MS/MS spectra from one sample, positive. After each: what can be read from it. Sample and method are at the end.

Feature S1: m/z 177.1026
137.0967 (100, C9H13O+ (loss of CN2)), 134.0967 (75, C9H12N+ (loss of HNCO)), 119.0857 (74, C9H11+ (loss of CH2N2O)), 137.0713 (49, C7H9N2O+ (loss of C3H4)), 162.0918 (46), 123.0557 (42, C6H7N2O+ (loss of C4H6)), 105.0702 (41, C8H9+ (loss of C2H4N2O)), 95.0604 (29, C5H7N2+ (loss of C5H6O)), 121.1015 (29, C9H13+ (loss of CN2O)), 161.0965 (27), 133.1022 (27), 161.1080 (22), 138.0913 (21, C8H12NO+ (loss of C2HN)), 136.1122 (20), 152.1070 (19), 122.0604 (19, C7H8NO+ (loss of C3H5N)), 138.1283 (18), 151.1122 (18)
Interpretation: Best ion formula, uncertain: C10H13N2O+. (p = 0.75). Observed at 3.2 min.

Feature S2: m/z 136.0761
110.0966 (100), 110.0604 (62, C6H8NO+ (loss of C2H2)), 96.0446 (60, C5H6NO+ (loss of C3H4)), 96.0811 (54), 93.0701 (39, C7H9+ (loss of HNCO)), 95.0858 (37), 123.0681 (28, C7H9NO+•), 84.0810 (27), 82.0653 (20, C5H8N+ (loss of C3H2O)), 82.0288 (17, C4H4NO+ (loss of C4H6)), 67.0546 (15, C5H7+ (loss of C3H3NO)), 81.0702 (15, C6H9+ (loss of C2HNO)), 97.0649 (15, C6H9O+ (loss of C2HN)), 109.0846 (12), 55.0547 (11, C4H7+ (loss of C4H3NO)), 56.0500 (10, C3H6N+ (loss of C5H4O)), 121.1016 (9), 80.0495 (9, C5H6N+ (loss of C3H4O))
Interpretation: Best ion formula, uncertain: C8H10NO+. (p = 0.55). Observed at 2.9 min.

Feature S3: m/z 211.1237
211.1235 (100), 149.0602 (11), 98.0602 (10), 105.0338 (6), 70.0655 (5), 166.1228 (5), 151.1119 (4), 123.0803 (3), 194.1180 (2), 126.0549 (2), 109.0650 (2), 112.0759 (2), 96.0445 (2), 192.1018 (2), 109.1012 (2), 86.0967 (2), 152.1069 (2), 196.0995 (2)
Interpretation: Best ion formula, uncertain: C14H15N2+. Another ion of the same compound would help confirm this. Observed at 3.1 min.

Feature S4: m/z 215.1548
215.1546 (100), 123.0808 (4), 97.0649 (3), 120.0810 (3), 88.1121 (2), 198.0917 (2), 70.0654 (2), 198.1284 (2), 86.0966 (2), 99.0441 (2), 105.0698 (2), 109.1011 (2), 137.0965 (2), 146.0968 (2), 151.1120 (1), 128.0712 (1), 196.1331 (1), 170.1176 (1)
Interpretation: Best ion formula, uncertain: C14H19N2+. A better scan would help confirm this. Observed at 2.9 min.

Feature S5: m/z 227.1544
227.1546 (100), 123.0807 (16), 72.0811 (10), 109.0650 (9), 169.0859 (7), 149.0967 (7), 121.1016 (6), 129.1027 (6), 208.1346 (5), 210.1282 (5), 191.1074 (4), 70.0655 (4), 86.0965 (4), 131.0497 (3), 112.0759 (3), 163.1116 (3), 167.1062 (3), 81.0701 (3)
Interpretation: C15H19N2+; most likely C15H18N2 as [M+H]+. No structure assigned. Observed at 3.1 min.

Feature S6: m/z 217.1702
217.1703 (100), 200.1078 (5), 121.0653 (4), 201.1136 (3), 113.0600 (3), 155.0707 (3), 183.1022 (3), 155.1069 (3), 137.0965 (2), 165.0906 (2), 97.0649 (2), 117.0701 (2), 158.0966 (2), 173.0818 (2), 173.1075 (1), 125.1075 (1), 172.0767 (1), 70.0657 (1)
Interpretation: Best ion formula, uncertain: C14H21N2+. Another ion of the same compound would help confirm this. Observed at 2.9 min.

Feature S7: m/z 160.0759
105.0339 (100, C7H5O+ (loss of C3H5N)), 116.0707 (36), 134.0605 (34, C8H8NO+ (loss of C2H2)), 134.0968 (24), 84.9597 (22), 70.0655 (19), 144.0814 (18), 106.0654 (17, C7H8N+ (loss of C3H2O)), 120.0808 (15), 80.0501 (12, C5H6N+ (loss of C5H4O)), 93.8892 (12), 55.0546 (10, C4H7+)
Interpretation: Best ion formula, uncertain: C10H10NO+. (p = 0.80). Observed at 3.0 min.

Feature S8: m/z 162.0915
131.0495 (100, C9H7O+ (loss of CH5N)), 162.0915 (77, C10H12NO+ precursor), 96.0445 (14, C5H6NO+ (loss of C5H6)), 132.0529 (14), 105.0337 (11, C7H5O+ (loss of C3H7N)), 105.0701 (7, C8H9+ from *C=Cc1ccccc1), 103.0545 (7, C8H7+ from *C=Cc1ccccc1), 58.0292 (6, C2H4NO+), 94.0288 (5, C5H4NO+ (loss of C5H8)), 134.0606 (4), 70.0655 (3), 145.0760 (3)
Interpretation: Likely N-methyl-3-phenylprop-2-enamide, CNC(=O)C=Cc1ccccc1 (C10H11NO, [M+H]+). (p = 0.74). Observed at 3.1 min.
Possible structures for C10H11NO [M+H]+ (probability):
- N-methyl-3-phenylprop-2-enamide, CNC(=O)C=Cc1ccccc1 (0.74)
- none of these (0.26)

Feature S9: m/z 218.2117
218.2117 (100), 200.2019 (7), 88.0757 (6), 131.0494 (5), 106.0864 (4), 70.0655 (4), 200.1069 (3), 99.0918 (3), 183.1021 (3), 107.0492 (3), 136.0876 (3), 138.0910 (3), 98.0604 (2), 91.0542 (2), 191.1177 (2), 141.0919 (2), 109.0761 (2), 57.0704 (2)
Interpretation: C12H28NO2+; most likely C12H27NO2 as [M+H]+. No structure assigned. Observed at 3.2 min.

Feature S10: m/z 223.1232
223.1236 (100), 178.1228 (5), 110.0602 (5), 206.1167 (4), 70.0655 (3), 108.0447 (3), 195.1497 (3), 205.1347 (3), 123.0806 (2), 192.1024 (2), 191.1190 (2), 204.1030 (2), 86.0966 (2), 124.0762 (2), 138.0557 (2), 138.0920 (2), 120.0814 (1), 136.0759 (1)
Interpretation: Low-mass fragments fit 86.0966 C5H12N+, 70.0655 C4H8N+. Commonly read as 86.0966 (leucine or isoleucine immonium), 70.0655 (proline immonium), though other structures fit. Observed at 3.0 min.

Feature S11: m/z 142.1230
142.1230 (100, C8H16NO+ precursor), 113.9640 (19), 72.0811 (15, C4H10N+ (loss of C4H6O)), 83.0857 (10, C6H11+ (loss of C2H5NO)), 55.0547 (8, C4H7+ (loss of C4H9NO)), 72.9374 (7), 97.1013 (7, C7H13+ (loss of CH3NO)), 86.0601 (5, C4H8NO+ (loss of C4H8)), 56.9427 (5), 69.0703 (3, C5H9+ (loss of C3H7NO)), 95.0857 (3, C7H11+ (loss of CH5NO)), 58.0293 (3, C2H4NO+ (loss of C6H12)), 90.9479 (3), 125.0963 (3, C8H13O+ (loss of NH3)), 101.9499 (2), 55.0183 (2, C3H3O+ (loss of C5H13N)), 126.0663 (2), 79.0910 (2)
Interpretation: C8H16NO+; most likely C8H15NO as [M+H]+. No structure assigned. (p = 0.79). Observed at 3.2 min.

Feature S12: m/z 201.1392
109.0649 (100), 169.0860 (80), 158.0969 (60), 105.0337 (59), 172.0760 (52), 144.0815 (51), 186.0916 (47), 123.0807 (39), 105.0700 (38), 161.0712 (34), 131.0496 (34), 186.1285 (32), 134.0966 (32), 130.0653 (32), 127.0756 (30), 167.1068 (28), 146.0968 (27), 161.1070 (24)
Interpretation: Best ion formula, uncertain: C13H17N2+. A better scan would help confirm this. Much of the strong signal is not assigned to this ion. Observed at 3.0 min.

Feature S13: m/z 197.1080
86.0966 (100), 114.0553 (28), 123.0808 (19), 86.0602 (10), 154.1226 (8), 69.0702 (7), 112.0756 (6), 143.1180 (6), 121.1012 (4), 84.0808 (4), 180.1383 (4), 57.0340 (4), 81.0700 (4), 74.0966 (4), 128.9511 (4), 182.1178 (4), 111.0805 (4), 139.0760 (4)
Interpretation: Best ion formula, uncertain: C13H13N2+. Another ion of the same compound would help confirm this. Observed at 3.0 min.

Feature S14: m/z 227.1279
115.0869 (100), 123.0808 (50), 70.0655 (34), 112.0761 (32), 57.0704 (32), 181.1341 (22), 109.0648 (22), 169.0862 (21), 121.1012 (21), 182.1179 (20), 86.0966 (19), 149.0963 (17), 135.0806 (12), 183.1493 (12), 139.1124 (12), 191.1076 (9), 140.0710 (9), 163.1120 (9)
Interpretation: Low-mass fragments fit 163.1120 C11H15O+, 149.0963 C10H13O+, 139.1124 C9H15O+, 135.0806 C9H11O+, 123.0808 C8H11O+, 121.1012 C9H13+, 109.0648 C7H9O+, 86.0966 C5H12N+, 70.0655 C4H8N+, 57.0704 C4H9+. Commonly read as 86.0966 (leucine or isoleucine immonium), 70.0655 (proline immonium), though other structures fit. Observed at 3.0 min.

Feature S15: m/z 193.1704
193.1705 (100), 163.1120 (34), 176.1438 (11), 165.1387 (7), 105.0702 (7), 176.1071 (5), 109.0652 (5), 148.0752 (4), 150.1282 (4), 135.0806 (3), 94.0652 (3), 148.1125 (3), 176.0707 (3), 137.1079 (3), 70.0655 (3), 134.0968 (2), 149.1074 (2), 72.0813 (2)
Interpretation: Best ion formula, uncertain: C12H21N2+. Observed at 2.9 min.

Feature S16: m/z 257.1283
257.1289 (100, C15H17N2O2+ precursor), 179.0820 (25, C9H11N2O2+ (loss of C6H6)), 241.0988 (11), 123.0808 (5, C8H11O+), 98.0602 (4, C5H8NO+), 101.0601 (4, C5H9O2+), 137.0966 (4, C9H13O+), 70.0655 (4, C4H8N+), 97.0653 (3, C6H9O+), 213.1037 (3), 84.0811 (3, C5H10N+), 197.1288 (3), 86.0966 (2, C5H12N+), 239.1535 (2), 161.0708 (2, C9H9N2O+ (loss of C6H8O)), 221.1169 (2), 105.0701 (2, C8H9+), 91.0543 (2, C7H7+)
Interpretation: Best ion formula, uncertain: C15H17N2O2+. (p = 0.78). Observed at 3.1 min.

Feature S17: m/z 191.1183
165.1389 (100), 176.1440 (48), 176.1073 (41), 151.0870 (39, C8H11N2O+ (loss of C3H4)), 174.0920 (36, C11H12NO+ (loss of NH3)), 150.1281 (32), 150.0918 (27, C9H12NO+ (loss of C2H3N)), 176.0708 (27), 165.1026 (26, C9H13N2O+ (loss of C2H2)), 166.1230 (24), 175.0875 (24, C10H11N2O+ (loss of CH4)), 148.0760 (24, C9H10NO+ (loss of C2H5N)), 148.1126 (24, C10H14N+ (loss of HNCO)), 151.1114 (23, C10H15O+ (loss of CN2)), 109.0652 (22, C7H9O+ (loss of C4H6N2)), 98.0601 (18, C5H8NO+ (loss of C6H7N)), 135.0444 (18), 164.1068 (17, C10H14NO+ (loss of HCN))
Interpretation: Best ion formula, uncertain: C11H15N2O+. (p = 0.88). Observed at 2.9 min.

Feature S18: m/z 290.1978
169.0860 (100), 101.0599 (46, C5H9O2+), 143.1183 (42), 127.0756 (39, C7H11O2+), 120.0811 (37), 97.0650 (30, C6H9O+), 70.0656 (30), 245.1656 (28), 109.0649 (27, C7H9O+), 188.1438 (24, C13H18N+), 123.0809 (22, C8H11O+), 111.0442 (20, C6H7O2+), 167.1067 (20), 139.1126 (19, C9H15O+), 227.1270 (16), 95.0854 (16, C7H11+), 209.1183 (16, C12H17O3+ (loss of C2H11NO2)), 121.1015 (16, C9H13+)
Interpretation: The ion is C14H28NO5+. (p = 0.95). Observed at 3.0 min.

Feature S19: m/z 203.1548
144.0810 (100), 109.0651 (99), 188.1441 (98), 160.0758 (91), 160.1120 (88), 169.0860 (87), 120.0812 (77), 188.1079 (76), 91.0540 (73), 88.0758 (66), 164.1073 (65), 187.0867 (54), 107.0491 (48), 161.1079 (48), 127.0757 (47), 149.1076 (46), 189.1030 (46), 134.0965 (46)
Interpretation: Best ion formula, uncertain: C13H19N2+. Much of the strong signal is not assigned to this ion. Observed at 3.1 min.

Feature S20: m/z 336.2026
115.0757 (100, C6H11O2+), 97.0650 (100, C6H9O+), 123.0807 (95, C8H11O+), 101.0599 (91, C5H9O2+), 99.0442 (41, C5H7O2+), 125.0601 (35, C7H9O2+), 169.0866 (32, C9H13O3+), 109.0650 (30, C7H9O+), 111.0440 (21, C6H7O2+), 95.0856 (20, C7H11+), 145.0499 (19, C6H9O4+), 70.0655 (18), 120.0810 (17), 59.0497 (14, C3H7O+), 203.0921 (13, C9H15O5+), 86.0966 (12), 83.0493 (11, C5H7O+), 109.1014 (10, C8H13+)
Interpretation: C15H30NO7+; most likely C15H26O7 as [M+NH4]+. No structure assigned. (p = 0.88). Observed at 2.9 min.

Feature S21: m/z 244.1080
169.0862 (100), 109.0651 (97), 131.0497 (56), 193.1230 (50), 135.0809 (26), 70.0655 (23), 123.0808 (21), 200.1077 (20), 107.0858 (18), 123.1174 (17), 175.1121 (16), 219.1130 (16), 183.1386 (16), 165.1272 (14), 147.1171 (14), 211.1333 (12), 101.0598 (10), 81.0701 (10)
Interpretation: Low-mass fragments fit 147.1171 C11H15+, 135.0809 C9H11O+, 123.1174 C9H15+, 123.0808 C8H11O+, 109.0651 C7H9O+, 107.0858 C8H11+, 81.0701 C6H9+, 70.0655 C4H8N+. Commonly read as 70.0655 (proline immonium), though other structures fit. Observed at 3.1 min.

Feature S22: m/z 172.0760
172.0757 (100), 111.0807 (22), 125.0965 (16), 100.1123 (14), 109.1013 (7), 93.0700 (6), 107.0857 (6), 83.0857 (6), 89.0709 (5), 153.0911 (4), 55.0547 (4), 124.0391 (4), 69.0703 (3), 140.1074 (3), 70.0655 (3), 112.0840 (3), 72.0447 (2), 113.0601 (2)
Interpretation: The ion is C11H10NO+. A better scan would help confirm this. Observed at 3.0 min.

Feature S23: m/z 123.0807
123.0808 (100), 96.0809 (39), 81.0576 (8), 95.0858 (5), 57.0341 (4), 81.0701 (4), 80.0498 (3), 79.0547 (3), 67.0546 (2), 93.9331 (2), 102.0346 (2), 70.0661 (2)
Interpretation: C8H11O+; most likely C8H10O as [M+H]+. No structure assigned. Observed at 2.9 min.

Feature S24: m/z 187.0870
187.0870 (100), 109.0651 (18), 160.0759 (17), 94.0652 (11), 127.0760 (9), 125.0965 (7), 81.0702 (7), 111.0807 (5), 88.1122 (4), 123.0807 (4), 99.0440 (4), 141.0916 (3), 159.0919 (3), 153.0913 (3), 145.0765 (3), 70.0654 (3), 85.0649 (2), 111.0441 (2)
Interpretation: The ion is C11H11N2O+. A better scan would help confirm this. Observed at 3.0 min.

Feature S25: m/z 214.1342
214.1346 (100, C13H16N3+ precursor), 72.0812 (5, C4H10N+), 197.1079 (4, C13H13N2+ (loss of NH3)), 97.0651 (2), 86.0968 (2, C5H12N+), 170.0963 (2, C12H12N+ (loss of CH4N2)), 123.0802 (1, C6H9N3+•), 196.1333 (1), 99.0439 (1), 137.0965 (1), 185.1658 (1), 109.0652 (1), 81.0697 (1, C6H9+), 167.1173 (1), 168.0573 (1), 179.1071 (1), 70.0658 (1, C4H8N+), 88.1122 (1)
Interpretation: Best ion formula, uncertain: C13H16N3+. (p = 0.85). Observed at 3.0 min.

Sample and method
Source: Homo sapiens
Instrument: Q Exactive
Study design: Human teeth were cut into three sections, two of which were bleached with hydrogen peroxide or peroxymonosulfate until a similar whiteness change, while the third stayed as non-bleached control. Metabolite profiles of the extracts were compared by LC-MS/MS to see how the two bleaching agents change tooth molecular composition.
Treatment: hydrogen peroxide bleaching
Material: tooth crown (enamel and dentin)
Method: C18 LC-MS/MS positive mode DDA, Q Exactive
Data set: phase 3 300 human teeth samples
MassIVE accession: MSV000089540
